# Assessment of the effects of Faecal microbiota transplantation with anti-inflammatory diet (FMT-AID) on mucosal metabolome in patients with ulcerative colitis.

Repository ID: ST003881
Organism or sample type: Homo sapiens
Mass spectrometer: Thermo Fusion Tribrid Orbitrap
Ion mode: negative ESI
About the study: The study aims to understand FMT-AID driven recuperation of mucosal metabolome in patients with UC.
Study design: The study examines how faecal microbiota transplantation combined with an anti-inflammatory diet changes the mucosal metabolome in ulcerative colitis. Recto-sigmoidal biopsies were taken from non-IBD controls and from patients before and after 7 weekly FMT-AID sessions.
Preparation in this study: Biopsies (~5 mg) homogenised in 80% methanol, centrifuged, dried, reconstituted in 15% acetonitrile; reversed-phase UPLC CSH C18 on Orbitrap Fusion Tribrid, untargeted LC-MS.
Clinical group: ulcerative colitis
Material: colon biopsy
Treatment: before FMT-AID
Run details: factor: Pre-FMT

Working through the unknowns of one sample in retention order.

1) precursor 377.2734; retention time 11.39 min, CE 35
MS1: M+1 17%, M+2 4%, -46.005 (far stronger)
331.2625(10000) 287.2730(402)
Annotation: Best ion formula, uncertain: C20H39O6-. What was isolated is the M+2 isotope of that ion.

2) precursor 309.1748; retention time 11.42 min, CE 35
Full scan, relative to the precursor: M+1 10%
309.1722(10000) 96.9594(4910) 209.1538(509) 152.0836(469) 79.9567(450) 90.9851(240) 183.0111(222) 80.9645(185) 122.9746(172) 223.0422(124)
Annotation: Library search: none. Tentative formulas, best first: C14H29O5S- (66% of fragment height). Top candidate: [M-H]- of C14H30O5S.

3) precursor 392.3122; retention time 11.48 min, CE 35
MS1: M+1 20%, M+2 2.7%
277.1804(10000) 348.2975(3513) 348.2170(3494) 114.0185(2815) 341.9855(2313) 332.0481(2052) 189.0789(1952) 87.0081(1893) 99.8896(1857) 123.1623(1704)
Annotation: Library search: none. Formula: undetermined.

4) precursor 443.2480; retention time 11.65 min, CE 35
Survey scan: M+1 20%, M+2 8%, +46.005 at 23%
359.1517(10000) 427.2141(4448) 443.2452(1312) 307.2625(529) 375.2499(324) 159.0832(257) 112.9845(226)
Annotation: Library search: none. Tentative formulas, best first: C23H39O6S- (79% of fragment height). Top candidate: [M-H]- of C23H40O6S.

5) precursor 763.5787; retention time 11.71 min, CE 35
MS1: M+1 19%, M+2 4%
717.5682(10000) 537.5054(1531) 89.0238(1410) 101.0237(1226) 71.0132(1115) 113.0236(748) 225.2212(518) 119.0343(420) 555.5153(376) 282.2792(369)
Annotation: Ion formula C41H80NO11-; adduct and structure open. What was isolated is the M+1 isotope of that ion.

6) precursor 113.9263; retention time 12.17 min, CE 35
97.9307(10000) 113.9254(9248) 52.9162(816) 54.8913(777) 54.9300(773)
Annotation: Reads as inorganic or metal-containing ion.

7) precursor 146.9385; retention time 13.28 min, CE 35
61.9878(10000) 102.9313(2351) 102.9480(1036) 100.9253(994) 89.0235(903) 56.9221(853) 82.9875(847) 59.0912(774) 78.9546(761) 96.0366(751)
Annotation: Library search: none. Formula: undetermined. The spectrum may be mixed.
